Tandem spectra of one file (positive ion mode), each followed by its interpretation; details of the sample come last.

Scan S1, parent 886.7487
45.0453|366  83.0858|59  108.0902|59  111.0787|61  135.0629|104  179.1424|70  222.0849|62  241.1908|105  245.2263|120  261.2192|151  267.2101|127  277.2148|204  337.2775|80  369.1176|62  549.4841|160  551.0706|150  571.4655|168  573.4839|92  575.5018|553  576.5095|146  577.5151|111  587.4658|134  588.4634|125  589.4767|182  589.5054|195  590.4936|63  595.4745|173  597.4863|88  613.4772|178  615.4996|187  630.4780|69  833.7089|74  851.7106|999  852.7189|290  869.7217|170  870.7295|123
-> Best ion formula, uncertain: C55H100NO7+. Retention 0.9 min.
Peak formulas, by exact mass: 83.0858: C6H11+; 179.1424: C12H19O+; 245.2263: C18H29+; 261.2192: C18H29O+; 267.2101: C20H27+; 277.2148: C18H29O2+; 549.4841: C35H65O4+; 573.4839: C37H65O4+; 575.5018: C37H67O4+; 576.5095: C37H68O4+•; 577.5151: C37H69O4+; 587.4658: C37H63O5+; 588.4634: C36H62NO5+; 589.5054: C34H69O7+; 597.4863: C39H65O4+; 613.4772: C39H65O5+; 615.4996: C39H67O5+; 851.7106: C55H95O6+ (H2O + NH3 lost); 852.7189: C55H96O6+•; 869.7217: C55H97O7+ (NH3 lost); 870.7295: C55H98O7+•

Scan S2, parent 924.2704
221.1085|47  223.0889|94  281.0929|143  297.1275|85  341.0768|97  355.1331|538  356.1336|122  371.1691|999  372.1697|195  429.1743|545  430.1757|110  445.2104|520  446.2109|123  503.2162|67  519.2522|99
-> Likely siloxane background ion. A better scan would help confirm this. Estimated probability 0.93. Retention 0.9 min.

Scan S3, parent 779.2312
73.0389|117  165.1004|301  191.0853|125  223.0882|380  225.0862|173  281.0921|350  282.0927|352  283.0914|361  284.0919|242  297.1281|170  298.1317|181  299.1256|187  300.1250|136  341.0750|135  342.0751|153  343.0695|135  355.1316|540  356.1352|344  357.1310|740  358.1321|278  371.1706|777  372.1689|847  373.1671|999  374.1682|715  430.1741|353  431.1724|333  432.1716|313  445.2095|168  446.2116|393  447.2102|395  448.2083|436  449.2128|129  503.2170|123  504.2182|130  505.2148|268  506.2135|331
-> By mass alone: 73.0389 C2H5N2O+. Retention 0.9 min.

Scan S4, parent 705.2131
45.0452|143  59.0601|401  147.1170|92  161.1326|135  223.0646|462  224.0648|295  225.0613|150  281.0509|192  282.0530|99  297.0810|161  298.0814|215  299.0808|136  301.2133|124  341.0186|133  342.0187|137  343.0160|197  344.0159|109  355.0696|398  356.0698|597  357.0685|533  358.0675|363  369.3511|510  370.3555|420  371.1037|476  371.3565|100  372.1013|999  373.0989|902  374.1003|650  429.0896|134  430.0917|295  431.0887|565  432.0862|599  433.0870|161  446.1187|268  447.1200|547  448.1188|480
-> By mass alone: 161.1326 C12H17+, 147.1170 C11H15+, 59.0601 C2H7N2+. Retention 0.9 min.

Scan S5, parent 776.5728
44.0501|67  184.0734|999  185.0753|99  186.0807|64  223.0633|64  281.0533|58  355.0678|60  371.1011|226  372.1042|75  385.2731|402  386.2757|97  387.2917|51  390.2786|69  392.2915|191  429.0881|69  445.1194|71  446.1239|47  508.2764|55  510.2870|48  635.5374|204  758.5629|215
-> Precursor loses H2O to 758.5629. By mass alone: 44.0501 C2H6N+. Retention 1.0 min.

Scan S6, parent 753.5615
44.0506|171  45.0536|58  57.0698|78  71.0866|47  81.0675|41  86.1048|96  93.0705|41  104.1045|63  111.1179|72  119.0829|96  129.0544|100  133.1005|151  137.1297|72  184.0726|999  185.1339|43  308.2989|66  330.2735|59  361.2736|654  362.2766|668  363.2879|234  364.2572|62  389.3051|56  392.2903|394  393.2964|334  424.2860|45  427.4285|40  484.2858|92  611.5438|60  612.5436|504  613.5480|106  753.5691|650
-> Precursor loses C2H8NO4P to 612.5436. By mass alone: 133.1005 C10H13+, 111.1179 C8H15+, 57.0698 C4H9+, 44.0506 C2H6N+. Retention 1.1 min.

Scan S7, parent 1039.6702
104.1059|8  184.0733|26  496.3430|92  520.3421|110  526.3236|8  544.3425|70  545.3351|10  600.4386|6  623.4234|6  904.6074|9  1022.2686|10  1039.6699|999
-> Ion formula C52H101N2O14P2+; adduct and structure open. Another ion of the same compound would help confirm this. Retention 1.2 min.

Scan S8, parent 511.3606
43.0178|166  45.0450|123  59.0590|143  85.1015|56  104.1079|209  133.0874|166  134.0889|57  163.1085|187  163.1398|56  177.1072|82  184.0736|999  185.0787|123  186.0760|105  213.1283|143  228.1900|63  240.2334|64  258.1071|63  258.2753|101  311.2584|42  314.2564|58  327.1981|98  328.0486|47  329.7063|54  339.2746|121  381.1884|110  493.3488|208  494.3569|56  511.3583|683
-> Precursor loses H2O to 493.3488. By mass alone: 104.1079 C5H14NO+, 85.1015 C6H13+, 43.0178 C2H3O+. Ranked ion formulas (unconfirmed): C28H51N2O4S+, score 0.10. Retention 1.2 min.

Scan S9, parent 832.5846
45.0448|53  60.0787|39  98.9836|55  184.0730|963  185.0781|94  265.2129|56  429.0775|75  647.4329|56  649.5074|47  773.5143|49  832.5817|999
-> Likely formula C48H82NO8P ([M+H]+, ion C48H83NO8P+). Estimated probability 0.75. Retention 1.3 min.
Peak formulas, by exact mass: 98.9836: H4O4P+; 184.0730: C5H15NO4P+; 773.5143: C45H74O8P+ (C3H9N lost); 832.5817: C48H83NO8P+ (precursor)

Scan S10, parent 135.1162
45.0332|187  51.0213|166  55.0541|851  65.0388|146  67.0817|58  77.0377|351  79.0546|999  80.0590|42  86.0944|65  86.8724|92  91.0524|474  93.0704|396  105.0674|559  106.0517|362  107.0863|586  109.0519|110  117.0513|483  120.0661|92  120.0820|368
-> Precursor loses C4H8 to 79.0546. By mass alone: 107.0863 C8H11+, 93.0704 C7H9+, 79.0546 C6H7+, 65.0388 C5H5+, 55.0541 C4H7+. Ranked ion formulas (unconfirmed): C10H15+, score 0.46. Retention 1.3 min.

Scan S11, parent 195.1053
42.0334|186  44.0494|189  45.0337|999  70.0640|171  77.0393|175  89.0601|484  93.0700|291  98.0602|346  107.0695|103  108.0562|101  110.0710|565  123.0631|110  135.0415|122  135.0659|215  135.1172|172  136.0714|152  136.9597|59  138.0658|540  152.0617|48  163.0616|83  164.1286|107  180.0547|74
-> By mass alone: 107.0695 C4H11O3+, 89.0601 C4H9O2+, 45.0337 C2H5O+. Retention 1.3 min.

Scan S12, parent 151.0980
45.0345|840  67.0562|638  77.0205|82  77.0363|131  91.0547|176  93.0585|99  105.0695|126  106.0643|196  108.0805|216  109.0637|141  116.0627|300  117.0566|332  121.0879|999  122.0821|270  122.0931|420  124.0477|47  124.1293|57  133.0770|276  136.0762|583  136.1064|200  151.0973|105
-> Precursor loses CH2O to 121.0879. By mass alone: 136.0762 C8H10NO+, 108.0805 C7H10N+, 105.0695 C8H9+, 91.0547 C7H7+, 45.0345 C2H5O+. Retention 1.4 min.

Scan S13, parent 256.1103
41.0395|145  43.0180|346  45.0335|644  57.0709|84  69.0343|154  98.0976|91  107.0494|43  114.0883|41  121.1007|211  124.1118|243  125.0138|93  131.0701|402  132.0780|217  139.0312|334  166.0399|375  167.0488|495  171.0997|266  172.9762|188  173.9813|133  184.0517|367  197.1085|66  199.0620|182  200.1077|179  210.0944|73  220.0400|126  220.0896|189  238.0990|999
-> Likely hydroxybupropion, CC(NC(C)(C)CO)C(=O)c1cccc(Cl)c1 or a close isomer (C13H18ClNO2, [M+H]+). Estimated probability 0.90. Retention 1.4 min.
Peak formulas, by exact mass: 41.0395: C3H5+; 43.0180: C2H3O+; 45.0335: C2H5O+; 57.0709: C4H9+; 69.0343: C4H5O+; 107.0494: C7H7O+; 121.1007: C9H13+; 124.1118: C8H14N+; 139.0312: C8H8Cl+; 167.0488: C9H10ClN+•; 184.0517: C9H11ClNO+ (C4H8O lost); 197.1085: C12H18Cl+ (CHNO2 lost); 220.0896: C13H15ClN+ (2 H2O lost); 238.0990: C13H17ClNO+ (H2O lost)
Structure candidates for C13H18ClNO2 [M+H]+, most likely first: hydroxybupropion, CC(NC(C)(C)CO)C(=O)c1cccc(Cl)c1 0.34; Radafaxine, CC1NC(C)(C)COC1(O)c1cccc(Cl)c1 0.32; 2-(4-chlorophenyl)-3,5,5-trimethylmorpholin-2-ol, CC1NC(C)(C)COC1(O)c1ccc(Cl)cc1 0.03; not listed 0.31

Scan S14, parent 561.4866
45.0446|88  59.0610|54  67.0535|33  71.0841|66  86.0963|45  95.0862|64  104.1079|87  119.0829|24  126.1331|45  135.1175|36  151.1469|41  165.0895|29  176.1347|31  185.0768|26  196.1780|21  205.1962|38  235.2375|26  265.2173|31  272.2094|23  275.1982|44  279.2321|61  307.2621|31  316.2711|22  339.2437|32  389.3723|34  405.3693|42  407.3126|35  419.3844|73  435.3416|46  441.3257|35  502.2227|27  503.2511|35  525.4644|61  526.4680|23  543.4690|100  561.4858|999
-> Precursor loses 2 H2O to 525.4644. By mass alone: 135.1175 C10H15+, 104.1079 C5H14NO+, 95.0862 C7H11+, 86.0963 C5H12N+, 59.0610 C2H7N2+. Retention 1.5 min.

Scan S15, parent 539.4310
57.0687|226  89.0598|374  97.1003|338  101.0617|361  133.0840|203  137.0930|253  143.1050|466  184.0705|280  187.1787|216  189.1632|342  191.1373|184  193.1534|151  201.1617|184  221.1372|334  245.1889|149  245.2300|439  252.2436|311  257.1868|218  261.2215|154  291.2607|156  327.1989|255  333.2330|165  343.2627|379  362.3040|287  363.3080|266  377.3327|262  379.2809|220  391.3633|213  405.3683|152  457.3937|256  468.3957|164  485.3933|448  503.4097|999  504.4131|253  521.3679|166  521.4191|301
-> Best ion formula, uncertain: C32H59O6+. Some main peaks are unassigned, so the spectrum may be mixed. Retention 1.5 min.

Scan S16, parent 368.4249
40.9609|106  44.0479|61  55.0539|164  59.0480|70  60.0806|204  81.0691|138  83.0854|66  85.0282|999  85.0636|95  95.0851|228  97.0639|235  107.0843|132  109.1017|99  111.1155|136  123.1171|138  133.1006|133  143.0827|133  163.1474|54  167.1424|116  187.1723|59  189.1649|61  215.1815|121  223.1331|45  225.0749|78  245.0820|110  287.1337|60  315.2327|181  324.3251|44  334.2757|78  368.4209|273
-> By mass alone: 133.1006 C10H13+, 123.1171 C9H15+, 111.1155 C8H15+, 109.1017 C8H13+, 95.0851 C7H11+, 85.0282 C4H5O2+, 83.0854 C6H11+, 60.0806 C3H10N+, 59.0480 C3H7O+, 55.0539 C4H7+. Retention 1.5 min.

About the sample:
Organism: Homo sapiens
MS platform: 6545 Q-TOF LC/MS
Dose: 10 uL injection
Project: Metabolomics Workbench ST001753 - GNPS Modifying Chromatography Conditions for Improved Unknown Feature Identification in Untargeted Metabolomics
